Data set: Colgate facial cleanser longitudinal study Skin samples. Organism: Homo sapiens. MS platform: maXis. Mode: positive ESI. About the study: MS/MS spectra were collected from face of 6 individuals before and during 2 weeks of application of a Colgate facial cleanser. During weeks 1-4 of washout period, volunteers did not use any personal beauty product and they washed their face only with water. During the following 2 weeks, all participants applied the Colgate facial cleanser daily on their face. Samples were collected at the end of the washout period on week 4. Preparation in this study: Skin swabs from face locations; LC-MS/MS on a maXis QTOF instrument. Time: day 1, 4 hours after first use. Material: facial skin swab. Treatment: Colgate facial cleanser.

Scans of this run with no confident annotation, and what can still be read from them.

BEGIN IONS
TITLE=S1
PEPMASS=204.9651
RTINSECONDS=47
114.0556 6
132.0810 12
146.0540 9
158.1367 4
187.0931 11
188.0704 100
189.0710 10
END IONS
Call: No confident match or formula.

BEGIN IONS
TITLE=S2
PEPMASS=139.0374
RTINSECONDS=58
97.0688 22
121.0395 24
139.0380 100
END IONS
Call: Best ion formula, uncertain: C7H7O3+. Possibly formed in the source.

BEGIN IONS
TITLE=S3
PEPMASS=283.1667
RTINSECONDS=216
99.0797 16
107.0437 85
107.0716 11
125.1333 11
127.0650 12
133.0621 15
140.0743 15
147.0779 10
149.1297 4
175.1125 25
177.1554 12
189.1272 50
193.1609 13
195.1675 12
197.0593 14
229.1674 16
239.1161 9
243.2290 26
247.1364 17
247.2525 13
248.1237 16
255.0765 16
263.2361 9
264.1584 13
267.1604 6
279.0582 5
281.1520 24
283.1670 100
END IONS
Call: Best ion formula, uncertain: C19H23O2+. A better scan would help confirm this. Some main peaks are unassigned, so the spectrum may be mixed.

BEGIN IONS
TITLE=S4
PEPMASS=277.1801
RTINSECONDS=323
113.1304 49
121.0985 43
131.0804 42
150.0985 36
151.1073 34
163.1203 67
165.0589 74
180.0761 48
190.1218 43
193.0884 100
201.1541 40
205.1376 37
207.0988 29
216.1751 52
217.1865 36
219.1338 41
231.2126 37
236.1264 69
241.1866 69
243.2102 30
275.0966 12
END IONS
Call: Best ion formula, uncertain: C14H29O3S+. A better scan would help confirm this. Some main peaks are unassigned, so the spectrum may be mixed.

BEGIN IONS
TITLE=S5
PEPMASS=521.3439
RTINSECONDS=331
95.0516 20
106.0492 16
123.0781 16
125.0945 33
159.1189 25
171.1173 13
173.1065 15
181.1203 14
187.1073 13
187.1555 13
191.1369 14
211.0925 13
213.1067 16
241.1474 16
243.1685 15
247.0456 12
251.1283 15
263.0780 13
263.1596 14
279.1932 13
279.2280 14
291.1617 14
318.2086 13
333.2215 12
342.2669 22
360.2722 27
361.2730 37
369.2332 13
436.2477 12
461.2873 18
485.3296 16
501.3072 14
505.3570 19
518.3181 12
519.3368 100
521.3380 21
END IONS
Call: Low-mass fragments fit 171.1173 C13H15+, 106.0492 C3H8NO3+.

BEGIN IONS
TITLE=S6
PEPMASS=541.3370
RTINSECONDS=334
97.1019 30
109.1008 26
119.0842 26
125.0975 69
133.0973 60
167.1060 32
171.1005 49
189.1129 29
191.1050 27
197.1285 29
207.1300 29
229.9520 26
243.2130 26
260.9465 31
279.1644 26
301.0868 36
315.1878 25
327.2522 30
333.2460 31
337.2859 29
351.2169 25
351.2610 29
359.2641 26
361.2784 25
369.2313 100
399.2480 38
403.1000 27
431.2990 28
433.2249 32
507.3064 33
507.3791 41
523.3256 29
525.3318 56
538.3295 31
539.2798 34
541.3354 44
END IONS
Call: Losses from the precursor: H2O to 523.3256. Low-mass fragments fit 109.1008 C8H13+, 97.1019 C7H13+.

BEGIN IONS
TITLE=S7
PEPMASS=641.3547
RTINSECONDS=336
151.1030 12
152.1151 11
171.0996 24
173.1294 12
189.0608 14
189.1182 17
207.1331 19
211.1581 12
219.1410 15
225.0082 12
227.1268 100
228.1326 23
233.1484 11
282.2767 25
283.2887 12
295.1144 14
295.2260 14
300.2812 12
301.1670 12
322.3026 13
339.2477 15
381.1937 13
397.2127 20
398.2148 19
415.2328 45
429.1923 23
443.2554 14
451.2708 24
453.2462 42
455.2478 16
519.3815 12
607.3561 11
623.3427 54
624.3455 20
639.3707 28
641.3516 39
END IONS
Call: Losses from the precursor: H2O to 623.3427. Tentative formulas, best first: C34H49N4O8+ 0.11.

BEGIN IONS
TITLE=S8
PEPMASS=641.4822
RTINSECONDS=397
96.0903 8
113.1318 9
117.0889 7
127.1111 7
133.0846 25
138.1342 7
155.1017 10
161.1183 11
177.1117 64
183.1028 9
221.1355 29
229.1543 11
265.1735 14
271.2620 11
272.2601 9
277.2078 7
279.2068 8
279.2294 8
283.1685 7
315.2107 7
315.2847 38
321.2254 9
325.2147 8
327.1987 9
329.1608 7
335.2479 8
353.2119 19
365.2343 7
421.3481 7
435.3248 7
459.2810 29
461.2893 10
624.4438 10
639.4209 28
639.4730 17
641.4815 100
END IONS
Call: Ion C33H69O11+, likely [M+H]+ of C33H68O11; structure open.

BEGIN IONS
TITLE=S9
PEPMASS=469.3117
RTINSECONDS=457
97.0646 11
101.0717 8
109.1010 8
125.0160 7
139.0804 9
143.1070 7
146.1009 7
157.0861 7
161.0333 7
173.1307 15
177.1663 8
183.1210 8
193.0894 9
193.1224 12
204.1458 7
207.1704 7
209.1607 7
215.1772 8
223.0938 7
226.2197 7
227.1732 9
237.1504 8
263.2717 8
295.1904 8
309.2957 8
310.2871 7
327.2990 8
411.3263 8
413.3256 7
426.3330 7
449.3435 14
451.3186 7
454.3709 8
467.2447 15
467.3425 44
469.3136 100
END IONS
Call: Low-mass fragments fit 109.1010 C8H13+, 101.0717 C4H9N2O+.

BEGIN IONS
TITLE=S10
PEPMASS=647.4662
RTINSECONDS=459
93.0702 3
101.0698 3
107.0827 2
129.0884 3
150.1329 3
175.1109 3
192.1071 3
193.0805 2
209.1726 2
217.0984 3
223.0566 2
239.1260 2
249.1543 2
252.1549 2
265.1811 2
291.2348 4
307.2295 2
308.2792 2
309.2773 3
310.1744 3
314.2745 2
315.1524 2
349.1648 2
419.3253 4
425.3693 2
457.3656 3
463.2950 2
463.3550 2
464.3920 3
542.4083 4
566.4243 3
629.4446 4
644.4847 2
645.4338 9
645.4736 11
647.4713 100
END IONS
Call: Best ion formula, uncertain: C33H68NaO10+. This ion alone may not settle the call.

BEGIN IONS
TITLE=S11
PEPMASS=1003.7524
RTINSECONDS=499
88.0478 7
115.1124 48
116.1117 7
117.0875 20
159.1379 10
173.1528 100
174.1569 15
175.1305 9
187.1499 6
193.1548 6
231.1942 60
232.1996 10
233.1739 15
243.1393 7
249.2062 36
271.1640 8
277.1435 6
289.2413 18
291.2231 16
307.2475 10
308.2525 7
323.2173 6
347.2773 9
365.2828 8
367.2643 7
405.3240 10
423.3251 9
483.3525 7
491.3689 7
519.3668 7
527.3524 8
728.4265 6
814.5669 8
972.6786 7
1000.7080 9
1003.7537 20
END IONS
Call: Low-mass fragments fit 115.1124 C7H15O+.

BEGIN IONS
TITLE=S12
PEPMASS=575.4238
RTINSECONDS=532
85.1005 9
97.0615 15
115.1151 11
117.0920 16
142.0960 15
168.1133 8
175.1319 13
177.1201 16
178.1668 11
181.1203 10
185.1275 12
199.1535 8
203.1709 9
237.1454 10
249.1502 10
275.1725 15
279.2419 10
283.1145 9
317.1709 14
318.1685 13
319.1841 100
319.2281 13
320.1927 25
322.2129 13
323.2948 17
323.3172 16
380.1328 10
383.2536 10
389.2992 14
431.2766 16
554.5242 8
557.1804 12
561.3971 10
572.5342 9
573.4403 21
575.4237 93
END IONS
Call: Low-mass fragments fit 117.0920 C6H13O2+, 85.1005 C6H13+.

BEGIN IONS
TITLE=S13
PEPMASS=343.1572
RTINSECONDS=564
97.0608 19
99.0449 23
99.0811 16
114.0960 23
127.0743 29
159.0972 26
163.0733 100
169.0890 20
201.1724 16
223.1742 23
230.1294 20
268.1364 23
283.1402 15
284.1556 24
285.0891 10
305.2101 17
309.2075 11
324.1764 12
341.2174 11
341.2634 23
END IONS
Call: Low-mass fragments fit 99.0811 C6H11O+, 99.0449 C5H7O2+.
